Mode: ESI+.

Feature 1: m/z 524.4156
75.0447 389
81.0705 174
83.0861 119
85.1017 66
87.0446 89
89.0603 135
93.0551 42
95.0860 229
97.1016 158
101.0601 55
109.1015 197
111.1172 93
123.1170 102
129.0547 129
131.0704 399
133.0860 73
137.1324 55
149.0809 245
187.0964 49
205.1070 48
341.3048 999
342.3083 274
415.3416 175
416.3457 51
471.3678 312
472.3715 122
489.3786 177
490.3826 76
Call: Composition C27H58NO8+; not identified further. Class: Glycerolipids. Estimated probability 0.93. RT = 5.7 min

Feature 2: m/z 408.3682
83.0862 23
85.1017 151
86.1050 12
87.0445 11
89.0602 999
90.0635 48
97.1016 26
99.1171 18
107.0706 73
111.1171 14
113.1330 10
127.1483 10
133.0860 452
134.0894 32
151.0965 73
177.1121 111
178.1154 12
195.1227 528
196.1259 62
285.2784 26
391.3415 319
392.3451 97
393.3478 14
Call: Tentatively 2-[2-[2-(2-tetradecoxyethoxy)ethoxy]ethoxy]ethanol, CCCCCCCCCCCCCCOCCOCCOCCOCCO or a related isomer (C22H46O5, [M+NH4]+). Estimated probability 0.69. RT = 5.8 min.
Chance of each structure for C22H46O5 [M+NH4]+: 2-[2-[2-(2-tetradecoxyethoxy)ethoxy]ethoxy]ethanol, CCCCCCCCCCCCCCOCCOCCOCCOCCO (69%); none of these (31%)

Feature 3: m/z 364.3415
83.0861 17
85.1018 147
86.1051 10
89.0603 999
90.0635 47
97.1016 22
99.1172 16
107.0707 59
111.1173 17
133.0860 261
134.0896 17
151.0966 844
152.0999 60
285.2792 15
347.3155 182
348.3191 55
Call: Tentatively 2-[2-(2-tetradecoxyethoxy)ethoxy]ethanol, CCCCCCCCCCCCCCOCCOCCOCCO or a related isomer (C20H42O4, [M+NH4]+). Estimated probability 0.61. RT = 5.8 min.
Chance of each structure for C20H42O4 [M+NH4]+: 2-[2-(2-tetradecoxyethoxy)ethoxy]ethanol, CCCCCCCCCCCCCCOCCOCCOCCO (61%); none of these (39%)

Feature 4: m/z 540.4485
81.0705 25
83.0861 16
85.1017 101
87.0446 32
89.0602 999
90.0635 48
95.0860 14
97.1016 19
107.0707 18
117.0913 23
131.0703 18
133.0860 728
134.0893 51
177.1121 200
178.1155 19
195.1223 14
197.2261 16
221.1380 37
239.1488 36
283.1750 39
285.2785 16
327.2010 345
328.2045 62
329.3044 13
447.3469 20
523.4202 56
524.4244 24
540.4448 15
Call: Tentatively CCCCCCCCCCCCCCOCCOCCOCCOCCOCCOCCOCCO or a related isomer (C28H58O8, [M+NH4]+). Estimated probability 0.59. RT = 5.7 min.
Chance of each structure for C28H58O8 [M+NH4]+: CCCCCCCCCCCCCCOCCOCCOCCOCCOCCOCCOCCO (59%); none of these (41%)

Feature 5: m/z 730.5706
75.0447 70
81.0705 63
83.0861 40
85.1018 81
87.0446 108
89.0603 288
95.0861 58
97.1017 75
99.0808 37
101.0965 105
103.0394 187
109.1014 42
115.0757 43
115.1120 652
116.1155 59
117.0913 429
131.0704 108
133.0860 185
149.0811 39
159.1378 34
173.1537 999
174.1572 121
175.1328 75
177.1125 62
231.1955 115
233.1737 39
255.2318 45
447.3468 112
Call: Tentatively CCCCCCCCCCCCCCCOCCOCCOCCOCCOCCOCCOCCOCCOCCOCCOCCO or a related isomer (C37H76O12, [M+NH4]+). A better scan would help confirm this. Estimated probability 0.51. RT = 5.7 min.
Chance of each structure for C37H76O12 [M+NH4]+: CCCCCCCCCCCCCCCOCCOCCOCCOCCOCCOCCOCCOCCOCCOCCOCCO (30%); none of these (70%)

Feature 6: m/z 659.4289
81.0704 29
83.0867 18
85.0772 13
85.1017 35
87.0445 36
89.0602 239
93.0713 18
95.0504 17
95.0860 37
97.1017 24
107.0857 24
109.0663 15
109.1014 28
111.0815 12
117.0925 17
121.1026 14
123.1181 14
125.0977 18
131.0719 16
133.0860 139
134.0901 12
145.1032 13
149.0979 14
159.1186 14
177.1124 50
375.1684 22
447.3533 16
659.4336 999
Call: Tentatively Fucoxanthin, CC(=O)OC1CC(C)(C)C(=C=CC(C)=CC=CC(C)=CC=CC=C(C)C=CC=C(C)C(=O)CC23OC2(C)CC(O)CC3(C)C)C(C)(O)C1 (C42H58O6, [M+H]+). Estimated probability 0.58. RT = 5.8 min.
Chance of each structure for C42H58O6 [M+H]+: Fucoxanthin, CC(=O)OC1CC(C)(C)C(=C=CC(C)=CC=CC(C)=CC=CC=C(C)C=CC=C(C)C(=O)CC23OC2(C)CC(O)CC3(C)C)C(C)(O)C1 (58%); none of these (42%)

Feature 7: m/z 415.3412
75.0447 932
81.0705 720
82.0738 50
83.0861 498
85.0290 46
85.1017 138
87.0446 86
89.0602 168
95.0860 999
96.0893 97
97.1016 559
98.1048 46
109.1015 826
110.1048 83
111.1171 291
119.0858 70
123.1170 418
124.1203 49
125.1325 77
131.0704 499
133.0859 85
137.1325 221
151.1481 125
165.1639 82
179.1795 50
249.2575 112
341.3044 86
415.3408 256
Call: Likely formula C24H46O5 ([M+H]+, ion C24H47O5+). Estimated probability 0.80. RT = 5.7 min

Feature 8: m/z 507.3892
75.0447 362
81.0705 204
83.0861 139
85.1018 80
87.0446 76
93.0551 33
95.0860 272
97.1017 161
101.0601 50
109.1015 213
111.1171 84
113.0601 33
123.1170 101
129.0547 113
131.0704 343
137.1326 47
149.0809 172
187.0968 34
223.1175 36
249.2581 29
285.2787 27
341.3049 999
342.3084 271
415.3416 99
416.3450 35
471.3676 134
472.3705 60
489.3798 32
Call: Tentatively CCCCCCCCCCCCCCCCCC(=O)OCC(O)COCC(O)COCC(O)CO or a related isomer (C27H54O8, [M+H]+). Estimated probability 0.51. RT = 5.7 min.
Chance of each structure for C27H54O8 [M+H]+: CCCCCCCCCCCCCCCCCC(=O)OCC(O)COCC(O)COCC(O)CO (27%); CC(C)CCCCCCCCCCCCCCC(=O)OCC(O)COCC(O)COCC(O)CO (13%); 1,3-bis(2,3-dihydroxypropoxy)propan-2-yl octadecanoate, CCCCCCCCCCCCCCCCCC(=O)OC(COCC(O)CO)COCC(O)CO (5%); none of these (55%)

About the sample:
Organism: Homo sapiens
MS platform: Q Exactive
Preparation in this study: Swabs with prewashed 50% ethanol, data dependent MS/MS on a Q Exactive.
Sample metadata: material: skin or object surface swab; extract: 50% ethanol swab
Data set: MS Group 4 Person 4.1 through 4.4
